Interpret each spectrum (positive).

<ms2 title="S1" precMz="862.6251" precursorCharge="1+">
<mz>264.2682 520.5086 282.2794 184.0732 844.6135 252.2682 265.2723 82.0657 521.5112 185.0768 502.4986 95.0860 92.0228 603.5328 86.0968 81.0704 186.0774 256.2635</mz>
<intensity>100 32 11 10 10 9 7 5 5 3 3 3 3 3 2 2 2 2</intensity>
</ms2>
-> Composition C46H88NO13+; not identified further. This scan alone may not settle the call. Retention 13.6 min.

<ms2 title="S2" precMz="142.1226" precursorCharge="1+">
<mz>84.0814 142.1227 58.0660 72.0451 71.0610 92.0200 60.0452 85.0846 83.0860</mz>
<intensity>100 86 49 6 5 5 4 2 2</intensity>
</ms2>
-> C8H16NO+; most likely C8H15NO as [M+H]+. No structure assigned. Estimated probability 0.72. Retention 13.6 min.
Peaks:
  m/z 58.0660 C3H8N+ (C5H8O lost)
  m/z 60.0452 C2H6NO+ (C6H10 lost)
  m/z 72.0451 C3H6NO+ (C5H10 lost)
  m/z 84.0814 C5H10N+ (C3H6O lost)
  m/z 142.1227 precursor

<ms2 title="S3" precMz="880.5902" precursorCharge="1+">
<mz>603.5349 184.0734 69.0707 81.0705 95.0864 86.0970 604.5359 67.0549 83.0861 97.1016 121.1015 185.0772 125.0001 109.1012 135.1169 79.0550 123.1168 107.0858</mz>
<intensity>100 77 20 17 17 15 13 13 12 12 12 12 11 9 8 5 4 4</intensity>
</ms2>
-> Composition C45H87NO13P+; not identified further. Estimated probability 0.98. Retention 13.6 min.
Peaks:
  m/z 67.0549 C5H7+
  m/z 69.0707 C5H9+
  m/z 79.0550 C6H7+
  m/z 81.0705 C6H9+
  m/z 83.0861 C6H11+
  m/z 95.0864 C7H11+
  m/z 97.1016 C7H13+
  m/z 109.1012 C8H13+
  m/z 121.1015 C9H13+
  m/z 123.1168 C9H15+
  m/z 125.0001 C2H6O4P+
  m/z 135.1169 C10H15+
  m/z 184.0734 C5H15NO4P+

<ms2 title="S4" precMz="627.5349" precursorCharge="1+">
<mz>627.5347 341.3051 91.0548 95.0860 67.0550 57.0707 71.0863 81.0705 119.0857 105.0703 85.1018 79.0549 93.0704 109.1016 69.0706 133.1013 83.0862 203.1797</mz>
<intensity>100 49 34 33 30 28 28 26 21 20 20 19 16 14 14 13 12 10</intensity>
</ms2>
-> Tentative composition C41H71O4+. Estimated probability 0.51. Retention 13.7 min.
Peaks:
  m/z 57.0707 C4H9+
  m/z 67.0550 C5H7+
  m/z 69.0706 C5H9+
  m/z 71.0863 C5H11+
  m/z 79.0549 C6H7+
  m/z 81.0705 C6H9+
  m/z 83.0862 C6H11+
  m/z 85.1018 C6H13+
  m/z 91.0548 C7H7+
  m/z 93.0704 C7H9+
  m/z 95.0860 C7H11+
  m/z 105.0703 C8H9+
  m/z 109.1016 C8H13+
  m/z 119.0857 C9H11+
  m/z 133.1013 C10H13+
  m/z 203.1797 C15H23+
  m/z 627.5347 precursor

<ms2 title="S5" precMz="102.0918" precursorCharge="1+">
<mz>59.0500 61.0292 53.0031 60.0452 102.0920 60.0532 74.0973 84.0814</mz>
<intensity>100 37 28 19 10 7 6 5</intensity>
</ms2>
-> Tentative composition C5H12NO+. Estimated probability 0.90. Retention 13.7 min.
Peaks:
  m/z 59.0500 C3H7O+ (C2H5N lost)
  m/z 60.0452 C2H6NO+ (C3H6 lost)
  m/z 74.0973 C4H12N+ (CO lost)
  m/z 84.0814 C5H10N+ (H2O lost)
  m/z 102.0920 precursor

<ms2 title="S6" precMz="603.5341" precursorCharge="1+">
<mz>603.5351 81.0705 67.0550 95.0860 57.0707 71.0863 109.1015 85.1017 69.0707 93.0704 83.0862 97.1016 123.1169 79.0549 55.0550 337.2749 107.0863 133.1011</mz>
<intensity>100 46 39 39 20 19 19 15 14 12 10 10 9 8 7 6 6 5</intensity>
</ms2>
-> Tentative composition C39H71O4+. Retention 13.9 min.
Peaks:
  m/z 55.0550 C4H7+
  m/z 57.0707 C4H9+
  m/z 67.0550 C5H7+
  m/z 69.0707 C5H9+
  m/z 71.0863 C5H11+
  m/z 79.0549 C6H7+
  m/z 81.0705 C6H9+
  m/z 83.0862 C6H11+
  m/z 85.1017 C6H13+
  m/z 93.0704 C7H9+
  m/z 95.0860 C7H11+
  m/z 97.1016 C7H13+
  m/z 107.0863 C8H11+
  m/z 109.1015 C8H13+
  m/z 123.1169 C9H15+
  m/z 133.1011 C10H13+
  m/z 337.2749 C21H37O3+
  m/z 603.5351 precursor

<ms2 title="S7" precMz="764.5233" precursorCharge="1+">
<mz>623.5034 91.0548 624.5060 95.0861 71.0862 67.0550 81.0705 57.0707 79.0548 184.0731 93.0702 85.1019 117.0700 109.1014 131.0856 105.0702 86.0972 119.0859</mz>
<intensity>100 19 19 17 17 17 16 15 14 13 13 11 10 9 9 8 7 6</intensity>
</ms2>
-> Composition C43H75NO8P+; not identified further. Likely class: Glycerophospholipids. Estimated probability 1.00. Retention 13.9 min.
Peaks:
  m/z 57.0707 C4H9+
  m/z 67.0550 C5H7+
  m/z 71.0862 C5H11+
  m/z 79.0548 C6H7+
  m/z 81.0705 C6H9+
  m/z 85.1019 C6H13+
  m/z 86.0972 C5H12N+
  m/z 91.0548 C7H7+
  m/z 93.0702 C7H9+
  m/z 95.0861 C7H11+
  m/z 105.0702 C8H9+
  m/z 109.1014 C8H13+
  m/z 117.0700 C9H9+
  m/z 119.0859 C9H11+
  m/z 131.0856 C10H11+
  m/z 184.0731 C5H15NO4P+

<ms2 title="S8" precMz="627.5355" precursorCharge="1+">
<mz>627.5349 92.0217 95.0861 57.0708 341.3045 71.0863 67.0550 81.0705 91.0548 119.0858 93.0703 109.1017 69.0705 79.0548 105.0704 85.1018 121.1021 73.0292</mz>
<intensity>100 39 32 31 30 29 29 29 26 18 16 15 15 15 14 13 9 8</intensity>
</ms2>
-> Tentative composition C41H71O4+. Estimated probability 0.59. Retention 14.0 min.
Peaks:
  m/z 57.0708 C4H9+
  m/z 67.0550 C5H7+
  m/z 69.0705 C5H9+
  m/z 71.0863 C5H11+
  m/z 73.0292 C3H5O2+
  m/z 79.0548 C6H7+
  m/z 81.0705 C6H9+
  m/z 85.1018 C6H13+
  m/z 91.0548 C7H7+
  m/z 93.0703 C7H9+
  m/z 95.0861 C7H11+
  m/z 105.0704 C8H9+
  m/z 109.1017 C8H13+
  m/z 119.0858 C9H11+
  m/z 121.1021 C9H13+
  m/z 627.5349 precursor

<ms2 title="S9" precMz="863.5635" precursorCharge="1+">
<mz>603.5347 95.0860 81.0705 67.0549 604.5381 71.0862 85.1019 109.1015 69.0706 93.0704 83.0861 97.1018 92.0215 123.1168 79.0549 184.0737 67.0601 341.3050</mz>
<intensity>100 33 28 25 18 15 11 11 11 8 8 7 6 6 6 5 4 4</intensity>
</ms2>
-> Composition C45H84O13P+; not identified further. Likely class: Glycerophospholipids. Estimated probability 0.95. Retention 14.1 min.
Peaks:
  m/z 67.0549 C5H7+
  m/z 69.0706 C5H9+
  m/z 71.0862 C5H11+
  m/z 79.0549 C6H7+
  m/z 81.0705 C6H9+
  m/z 83.0861 C6H11+
  m/z 85.1019 C6H13+
  m/z 93.0704 C7H9+
  m/z 95.0860 C7H11+
  m/z 97.1018 C7H13+
  m/z 109.1015 C8H13+
  m/z 123.1168 C9H15+

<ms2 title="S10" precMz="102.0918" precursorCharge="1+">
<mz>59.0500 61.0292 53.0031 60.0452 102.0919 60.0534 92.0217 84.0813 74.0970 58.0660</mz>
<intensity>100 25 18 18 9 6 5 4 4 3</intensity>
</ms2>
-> Tentative composition C5H12NO+. Estimated probability 0.90. Retention 14.2 min.
Peaks:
  m/z 59.0500 C3H7O+ (C2H5N lost)
  m/z 60.0452 C2H6NO+ (C3H6 lost)
  m/z 74.0970 C4H12N+ (CO lost)
  m/z 84.0813 C5H10N+ (H2O lost)
  m/z 102.0919 precursor

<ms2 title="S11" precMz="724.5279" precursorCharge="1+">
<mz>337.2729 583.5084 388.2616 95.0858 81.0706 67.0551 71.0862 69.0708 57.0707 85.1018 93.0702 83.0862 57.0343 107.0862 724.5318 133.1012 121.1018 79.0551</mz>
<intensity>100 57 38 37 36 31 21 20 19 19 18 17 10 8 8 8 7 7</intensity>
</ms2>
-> Composition C41H75NO7P+; not identified further. Estimated probability 0.98. Retention 14.3 min.
Peaks:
  m/z 57.0343 C3H5O+
  m/z 57.0707 C4H9+
  m/z 67.0551 C5H7+
  m/z 69.0708 C5H9+
  m/z 71.0862 C5H11+
  m/z 79.0551 C6H7+
  m/z 81.0706 C6H9+
  m/z 83.0862 C6H11+
  m/z 85.1018 C6H13+
  m/z 93.0702 C7H9+
  m/z 95.0858 C7H11+
  m/z 107.0862 C8H11+
  m/z 121.1018 C9H13+
  m/z 133.1012 C10H13+
  m/z 388.2616 C20H39NO4P+
  m/z 724.5318 precursor

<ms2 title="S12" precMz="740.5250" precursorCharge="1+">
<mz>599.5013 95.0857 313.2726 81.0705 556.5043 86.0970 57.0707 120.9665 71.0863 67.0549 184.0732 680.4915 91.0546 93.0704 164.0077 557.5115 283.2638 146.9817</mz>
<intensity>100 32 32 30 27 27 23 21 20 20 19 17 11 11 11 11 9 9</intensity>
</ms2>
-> Composition C41H75NO8P+; not identified further. Estimated probability 1.00. Retention 14.4 min.
Peaks:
  m/z 57.0707 C4H9+
  m/z 67.0549 C5H7+
  m/z 71.0863 C5H11+
  m/z 81.0705 C6H9+
  m/z 86.0970 C5H12N+
  m/z 91.0546 C7H7+
  m/z 93.0704 C7H9+
  m/z 95.0857 C7H11+
  m/z 184.0732 C5H15NO4P+
  m/z 283.2638 C18H35O2+

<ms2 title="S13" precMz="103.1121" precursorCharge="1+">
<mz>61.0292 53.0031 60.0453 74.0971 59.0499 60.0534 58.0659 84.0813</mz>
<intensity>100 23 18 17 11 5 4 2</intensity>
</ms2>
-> Fragments with one fitting formula: 74.0971 C4H12N+, 59.0499 C3H7O+. No formula scored well. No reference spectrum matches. Retention 14.4 min.

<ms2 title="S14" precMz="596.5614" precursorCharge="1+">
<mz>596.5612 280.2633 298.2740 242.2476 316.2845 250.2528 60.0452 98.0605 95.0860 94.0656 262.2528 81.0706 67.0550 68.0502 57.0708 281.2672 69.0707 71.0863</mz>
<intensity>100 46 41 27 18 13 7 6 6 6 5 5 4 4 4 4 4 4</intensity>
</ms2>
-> Tentative composition C37H74NO4+. Retention 14.5 min.

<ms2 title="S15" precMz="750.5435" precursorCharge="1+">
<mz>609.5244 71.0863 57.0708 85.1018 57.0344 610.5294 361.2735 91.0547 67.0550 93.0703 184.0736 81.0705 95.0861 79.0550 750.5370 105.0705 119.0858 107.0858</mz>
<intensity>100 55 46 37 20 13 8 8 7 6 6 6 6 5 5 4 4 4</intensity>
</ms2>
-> Composition C43H77NO7P+; not identified further. Estimated probability 0.96. Retention 14.5 min.
Peaks:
  m/z 57.0344 C3H5O+
  m/z 57.0708 C4H9+
  m/z 67.0550 C5H7+
  m/z 71.0863 C5H11+
  m/z 79.0550 C6H7+
  m/z 81.0705 C6H9+
  m/z 85.1018 C6H13+
  m/z 91.0547 C7H7+
  m/z 93.0703 C7H9+
  m/z 95.0861 C7H11+
  m/z 105.0705 C8H9+
  m/z 184.0736 C5H15NO4P+

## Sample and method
Species: Homo sapiens
Acquired on: Q-Exactive MS
Study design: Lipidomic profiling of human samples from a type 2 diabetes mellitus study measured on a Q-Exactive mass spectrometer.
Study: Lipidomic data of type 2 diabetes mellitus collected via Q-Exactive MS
Tags: metabolomics
